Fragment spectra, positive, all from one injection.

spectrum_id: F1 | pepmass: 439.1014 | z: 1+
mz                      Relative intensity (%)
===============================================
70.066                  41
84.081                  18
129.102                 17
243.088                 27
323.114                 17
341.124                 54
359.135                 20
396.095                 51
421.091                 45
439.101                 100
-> C17H20N4O8P+; most likely C17H19N4O8P as [M+H]+. No structure assigned. It comes off at 347 s.

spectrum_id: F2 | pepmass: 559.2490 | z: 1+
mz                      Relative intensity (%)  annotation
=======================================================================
70.066                  18                      C4H8N+
129.102                 26
219.111                 23                      C10H16N2NaO2+
219.113                 21                      C12H15N2O2+
251.068                 24
310.997                 100
385.184                 18
431.190                 31
514.227                 20
559.249                 46                      precursor
-> C24H36N6NaO8+; most likely C24H36N6O8 as [M+Na]+. No structure assigned. Another ion of the same compound would help confirm this. It comes off at 349 s.

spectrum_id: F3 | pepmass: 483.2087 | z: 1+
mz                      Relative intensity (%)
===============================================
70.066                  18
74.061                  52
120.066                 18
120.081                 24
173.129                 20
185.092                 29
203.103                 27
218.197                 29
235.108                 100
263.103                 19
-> By mass alone: 173.129 C8H17N2O2+, 120.081 C8H10N+, 120.066 C4H10NO3+, 74.061 C3H8NO+, 70.066 C4H8N+. Commonly read as 120.081 (phenylalanine immonium), 70.066 (proline immonium), though other structures fit. It comes off at 350 s.

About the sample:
Organism: Vipera
MS platform: Q Exactive HF
Preparation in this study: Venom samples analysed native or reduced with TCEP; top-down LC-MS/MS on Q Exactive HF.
Run details: treatment: reduced with TCEP; material: venom
Dataset: Top-down venomics of 12 turkish viper species
Keywords: Venom, Top-down proteomics, Top-down venomics
